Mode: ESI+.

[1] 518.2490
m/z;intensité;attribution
60.081;2;
86.096;13;C5H12N+
104.107;10;C5H14NO+
125.000;2;
184.073;100;C5H15NO4P+
Which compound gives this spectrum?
Best ion formula, uncertain: C24H41NO9P+. Class: Glycerophospholipids. It comes off at 281 s.

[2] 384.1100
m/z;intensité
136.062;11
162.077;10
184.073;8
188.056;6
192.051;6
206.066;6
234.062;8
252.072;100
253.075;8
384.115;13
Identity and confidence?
Low-mass fragments fit 162.077 C7H8N5+, 136.062 C5H6N5+. It comes off at 32 s.

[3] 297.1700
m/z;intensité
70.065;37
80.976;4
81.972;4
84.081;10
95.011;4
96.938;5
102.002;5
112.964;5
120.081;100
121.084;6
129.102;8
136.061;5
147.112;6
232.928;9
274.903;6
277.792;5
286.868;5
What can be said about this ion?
Low-mass fragments fit 147.112 C6H15N2O2+, 129.102 C6H13N2O+, 120.081 C8H10N+, 84.081 C5H10N+, 70.065 C4H8N+. Often a marker: 120.081 (phenylalanine immonium), 70.065 (proline immonium); isomers are possible. Ranked ion formulas (unconfirmed): C17H21N4O+ (47% of fragment height). It comes off at 37 s.

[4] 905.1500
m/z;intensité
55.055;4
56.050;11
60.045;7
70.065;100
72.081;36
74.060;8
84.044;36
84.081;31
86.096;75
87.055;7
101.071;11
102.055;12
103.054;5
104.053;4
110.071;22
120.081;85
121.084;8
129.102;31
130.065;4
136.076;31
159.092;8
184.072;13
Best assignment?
Low-mass fragments fit 159.092 C10H11N2+, 136.076 C8H10NO+, 129.102 C6H13N2O+, 120.081 C8H10N+, 110.071 C5H8N3+, 102.055 C4H8NO2+, 101.071 C4H9N2O+, 87.055 C3H7N2O+, 86.096 C5H12N+, 84.081 C5H10N+, 84.044 C4H6NO+, 74.060 C3H8NO+, 72.081 C4H10N+, 70.065 C4H8N+, 60.045 C2H6NO+, 56.050 C3H6N+. Often a marker: 136.076 (tyrosine immonium), 120.081 (phenylalanine immonium), 110.071 (histidine immonium); isomers are possible. It comes off at 314 s.

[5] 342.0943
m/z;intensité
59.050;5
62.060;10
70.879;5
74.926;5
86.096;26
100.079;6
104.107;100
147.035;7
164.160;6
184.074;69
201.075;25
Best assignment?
Losses from the precursor: C2H8NO4P to 201.075. Ranked ion formulas (unconfirmed): C11H21NO9P+ (74% of fragment height); C13H21KNO7+ (68% of fragment height); C16H17NNaO6+ (68% of fragment height). If right, neutral C11H20NO9P, [M+H]+. Assuming C11H21NO9P+: main product ions: 201.075 C9H13O5+, 184.074 C5H15NO4P+, 104.107 C5H14NO+, 86.096 C5H12N+, 62.060 C2H8NO+. It comes off at 25 s.

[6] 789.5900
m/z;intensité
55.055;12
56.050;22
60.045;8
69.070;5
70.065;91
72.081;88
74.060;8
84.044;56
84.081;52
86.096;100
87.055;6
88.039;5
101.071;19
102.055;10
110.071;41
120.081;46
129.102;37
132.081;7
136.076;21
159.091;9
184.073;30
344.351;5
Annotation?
Low-mass fragments fit 159.091 C10H11N2+, 136.076 C8H10NO+, 132.081 C9H10N+, 129.102 C6H13N2O+, 120.081 C8H10N+, 110.071 C5H8N3+, 102.055 C4H8NO2+, 101.071 C4H9N2O+, 87.055 C3H7N2O+, 86.096 C5H12N+, 84.081 C5H10N+, 84.044 C4H6NO+, 74.060 C3H8NO+, 72.081 C4H10N+, 70.065 C4H8N+, 69.070 C5H9+, 60.045 C2H6NO+, 56.050 C3H6N+, 55.055 C4H7+. Often a marker: 136.076 (tyrosine immonium), 120.081 (phenylalanine immonium), 110.071 (histidine immonium); isomers are possible. It comes off at 276 s.

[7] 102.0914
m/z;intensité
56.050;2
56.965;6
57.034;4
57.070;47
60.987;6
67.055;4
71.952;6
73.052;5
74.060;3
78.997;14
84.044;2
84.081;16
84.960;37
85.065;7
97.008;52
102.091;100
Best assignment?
The ion is C5H12NO+. It comes off at 41 s.

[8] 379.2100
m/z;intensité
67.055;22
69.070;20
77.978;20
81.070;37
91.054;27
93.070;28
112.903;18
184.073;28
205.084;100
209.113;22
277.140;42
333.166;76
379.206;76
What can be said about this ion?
Low-mass fragments fit 93.070 C7H9+, 91.054 C7H7+, 81.070 C6H9+, 69.070 C5H9+, 67.055 C5H7+. Often a marker: 91.054 (benzyl or tropylium); isomers are possible. It comes off at 338 s.

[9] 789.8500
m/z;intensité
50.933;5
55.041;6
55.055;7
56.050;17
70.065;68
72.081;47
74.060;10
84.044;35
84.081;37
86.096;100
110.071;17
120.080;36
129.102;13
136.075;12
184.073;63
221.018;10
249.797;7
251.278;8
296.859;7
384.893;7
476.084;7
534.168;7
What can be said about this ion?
Low-mass fragments fit 136.075 C8H10NO+, 129.102 C6H13N2O+, 120.080 C8H10N+, 110.071 C5H8N3+, 86.096 C5H12N+, 84.081 C5H10N+, 84.044 C4H6NO+, 74.060 C3H8NO+, 72.081 C4H10N+, 70.065 C4H8N+, 56.050 C3H6N+, 55.055 C4H7+. Often a marker: 120.080 (phenylalanine immonium), 110.071 (histidine immonium), 84.081 (lysine or pipecolate immonium); isomers are possible. It comes off at 304 s.

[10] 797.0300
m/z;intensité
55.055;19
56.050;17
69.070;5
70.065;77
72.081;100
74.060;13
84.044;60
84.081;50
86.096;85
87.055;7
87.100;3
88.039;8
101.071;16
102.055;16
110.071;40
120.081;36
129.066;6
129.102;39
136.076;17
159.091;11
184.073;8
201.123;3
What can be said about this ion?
Low-mass fragments fit 159.091 C10H11N2+, 136.076 C8H10NO+, 129.102 C6H13N2O+, 129.066 C5H9N2O2+, 120.081 C8H10N+, 110.071 C5H8N3+, 102.055 C4H8NO2+, 101.071 C4H9N2O+, 88.039 C3H6NO2+, 87.055 C3H7N2O+, 86.096 C5H12N+, 84.081 C5H10N+, 84.044 C4H6NO+, 74.060 C3H8NO+, 72.081 C4H10N+, 70.065 C4H8N+, 69.070 C5H9+, 56.050 C3H6N+, 55.055 C4H7+. Often a marker: 136.076 (tyrosine immonium), 120.081 (phenylalanine immonium), 110.071 (histidine immonium); isomers are possible. It comes off at 271 s.

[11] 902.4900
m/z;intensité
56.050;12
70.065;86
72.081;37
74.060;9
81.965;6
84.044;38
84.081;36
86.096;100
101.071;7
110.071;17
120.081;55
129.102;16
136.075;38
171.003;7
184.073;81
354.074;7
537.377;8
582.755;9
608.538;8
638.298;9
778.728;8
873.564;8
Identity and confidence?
Low-mass fragments fit 136.075 C8H10NO+, 129.102 C6H13N2O+, 120.081 C8H10N+, 110.071 C5H8N3+, 101.071 C4H9N2O+, 86.096 C5H12N+, 84.081 C5H10N+, 84.044 C4H6NO+, 74.060 C3H8NO+, 72.081 C4H10N+, 70.065 C4H8N+, 56.050 C3H6N+. Often a marker: 136.075 (tyrosine immonium), 120.081 (phenylalanine immonium), 110.071 (histidine immonium); isomers are possible. It comes off at 313 s.

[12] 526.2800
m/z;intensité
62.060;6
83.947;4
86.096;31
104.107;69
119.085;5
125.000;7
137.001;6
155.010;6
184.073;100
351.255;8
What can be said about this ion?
Low-mass fragments fit 104.107 C5H14NO+, 86.096 C5H12N+, 62.060 C2H8NO+. Often a marker: 104.107 (choline); isomers are possible. It comes off at 281 s.

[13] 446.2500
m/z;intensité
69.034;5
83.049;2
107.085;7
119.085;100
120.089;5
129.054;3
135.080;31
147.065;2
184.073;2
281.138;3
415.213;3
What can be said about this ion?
Low-mass fragments fit 135.080 C9H11O+, 119.085 C9H11+, 107.085 C8H11+, 69.034 C4H5O+. Ranked ion formulas (unconfirmed): C23H37NNaO6+ (88% of fragment height). It comes off at 334 s.

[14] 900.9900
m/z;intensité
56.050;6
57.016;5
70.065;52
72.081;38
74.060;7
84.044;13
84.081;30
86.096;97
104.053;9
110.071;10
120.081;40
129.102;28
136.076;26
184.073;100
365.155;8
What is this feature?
Low-mass fragments fit 136.076 C8H10NO+, 129.102 C6H13N2O+, 120.081 C8H10N+, 110.071 C5H8N3+, 86.096 C5H12N+, 84.081 C5H10N+, 84.044 C4H6NO+, 74.060 C3H8NO+, 72.081 C4H10N+, 70.065 C4H8N+, 56.050 C3H6N+. Often a marker: 136.076 (tyrosine immonium), 120.081 (phenylalanine immonium), 84.081 (lysine or pipecolate immonium); isomers are possible. It comes off at 339 s.

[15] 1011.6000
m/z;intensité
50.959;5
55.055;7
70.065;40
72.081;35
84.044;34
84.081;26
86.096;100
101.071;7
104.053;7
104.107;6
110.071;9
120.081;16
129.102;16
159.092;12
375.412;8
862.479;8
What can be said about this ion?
Low-mass fragments fit 159.092 C10H11N2+, 129.102 C6H13N2O+, 120.081 C8H10N+, 110.071 C5H8N3+, 104.107 C5H14NO+, 101.071 C4H9N2O+, 86.096 C5H12N+, 84.081 C5H10N+, 84.044 C4H6NO+, 72.081 C4H10N+, 70.065 C4H8N+, 55.055 C4H7+. Often a marker: 120.081 (phenylalanine immonium), 86.096 (leucine or isoleucine immonium), 84.081 (lysine or pipecolate immonium); isomers are possible. It comes off at 296 s.

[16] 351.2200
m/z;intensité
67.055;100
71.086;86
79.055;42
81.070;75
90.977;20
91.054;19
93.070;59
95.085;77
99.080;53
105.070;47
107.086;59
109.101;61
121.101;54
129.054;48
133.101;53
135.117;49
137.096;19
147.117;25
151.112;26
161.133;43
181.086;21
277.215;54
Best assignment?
Low-mass fragments fit 161.133 C12H17+, 151.112 C10H15O+, 147.117 C11H15+, 137.096 C9H13O+, 135.117 C10H15+, 133.101 C10H13+, 129.054 C6H9O3+, 121.101 C9H13+, 109.101 C8H13+, 107.086 C8H11+, 105.070 C8H9+, 99.080 C6H11O+, 95.085 C7H11+, 93.070 C7H9+, 91.054 C7H7+, 81.070 C6H9+, 79.055 C6H7+, 71.086 C5H11+, 67.055 C5H7+. Often a marker: 91.054 (benzyl or tropylium); isomers are possible. Ranked ion formulas (unconfirmed): C17H35O5S+ (92% of fragment height). It comes off at 282 s.

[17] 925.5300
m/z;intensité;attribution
60.081;2;
70.065;15;C4H8N+
72.081;11;C4H10N+
84.044;4;
84.081;4;C5H10N+
86.096;39;C5H12N+
104.107;3;
109.101;2;
110.071;3;
120.081;8;C8H10N+
125.000;3;
129.102;7;C6H13N2O+
136.076;3;
184.073;100;
185.077;3;
432.443;2;
What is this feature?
Tentatively the lipid LPE 16:1 (C21H42NO7P, [2M+Na]+). This ion alone may not settle the call. It comes off at 343 s.

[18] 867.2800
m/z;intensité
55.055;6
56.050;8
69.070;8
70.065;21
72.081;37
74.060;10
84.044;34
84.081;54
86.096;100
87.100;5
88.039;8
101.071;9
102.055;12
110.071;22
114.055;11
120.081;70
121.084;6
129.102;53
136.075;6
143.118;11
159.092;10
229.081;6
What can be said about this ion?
Low-mass fragments fit 159.092 C10H11N2+, 143.118 C7H15N2O+, 136.075 C8H10NO+, 129.102 C6H13N2O+, 120.081 C8H10N+, 114.055 C5H8NO2+, 110.071 C5H8N3+, 102.055 C4H8NO2+, 101.071 C4H9N2O+, 88.039 C3H6NO2+, 86.096 C5H12N+, 84.081 C5H10N+, 84.044 C4H6NO+, 74.060 C3H8NO+, 72.081 C4H10N+, 70.065 C4H8N+, 69.070 C5H9+, 56.050 C3H6N+, 55.055 C4H7+. Often a marker: 120.081 (phenylalanine immonium), 110.071 (histidine immonium), 84.081 (lysine or pipecolate immonium); isomers are possible. It comes off at 287 s.

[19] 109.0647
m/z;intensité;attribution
53.039;6;C4H5+
55.055;4;C4H7+
67.055;79;C5H7+
67.935;15;
69.045;3;
72.937;4;
77.999;17;
79.054;53;C6H7+
81.033;12;C5H5O+
81.070;66;C6H9+
85.007;3;
86.007;6;
87.004;98;
91.054;3;
94.041;5;
96.009;6;
100.024;3;
105.003;12;
107.049;2;
109.065;100;C7H9O+ (precursor)
What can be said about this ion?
The ion is C7H9O+. It comes off at 261 s.
Candidates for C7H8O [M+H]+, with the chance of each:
- Benzyl alcohol, OCc1ccccc1 0.07
- 2-propenylfuran, CC=Cc1ccco1 0.04
- other 0.89

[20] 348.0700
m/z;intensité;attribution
60.045;13;C2H6NO+
70.065;15;C4H8N+
74.060;4;C3H8NO+
83.937;2;
84.044;2;
84.081;4;C5H10N+
86.096;5;C5H12N+
97.028;3;
110.064;3;
110.071;16;C5H8N3+
116.070;4;C5H10NO2+
120.081;4;
136.062;100;C5H6N5+ protonated adenine
137.065;3;
202.183;2;
What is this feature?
[M+H]+ of C10H14N5O7P, probably adenosine 5'-monophosphate, Nc1ncnc2c1ncn2C1OC(COP(=O)(O)O)C(O)C1O. Class: Purine nucleotides. It comes off at 134 s.
Candidates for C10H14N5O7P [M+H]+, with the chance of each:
- adenosine 5'-monophosphate, Nc1ncnc2c1ncn2C1OC(COP(=O)(O)O)C(O)C1O 0.81
- 2'-Adenylic acid, Nc1ncnc2c1ncn2C1OC(CO)C(O)C1OP(=O)(O)O 0.04
- 3'-AMP, Nc1ncnc2c1ncn2C1OC(CO)C(OP(=O)(O)O)C1O 0.04
- other 0.11

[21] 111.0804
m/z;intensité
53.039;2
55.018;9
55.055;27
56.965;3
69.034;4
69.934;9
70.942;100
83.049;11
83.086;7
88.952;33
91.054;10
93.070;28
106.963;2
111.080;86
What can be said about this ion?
Best ion formula, uncertain: C7H11O+. It comes off at 126 s.

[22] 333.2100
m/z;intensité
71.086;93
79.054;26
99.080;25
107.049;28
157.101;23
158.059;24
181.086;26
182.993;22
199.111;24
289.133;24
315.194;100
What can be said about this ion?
Low-mass fragments fit 157.101 C12H13+, 107.049 C7H7O+, 99.080 C6H11O+, 79.054 C6H7+, 71.086 C5H11+. It comes off at 276 s.

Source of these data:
Organism or sample type: Mus musculus
Mass spectrometer: Q Exactive
Study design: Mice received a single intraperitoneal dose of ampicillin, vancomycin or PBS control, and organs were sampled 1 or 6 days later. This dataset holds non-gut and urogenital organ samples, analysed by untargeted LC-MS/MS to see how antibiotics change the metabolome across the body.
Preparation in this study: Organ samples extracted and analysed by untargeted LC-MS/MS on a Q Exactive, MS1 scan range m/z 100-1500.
Sex: female
Title: ABX 3D Mouse Plates 22-28
Repository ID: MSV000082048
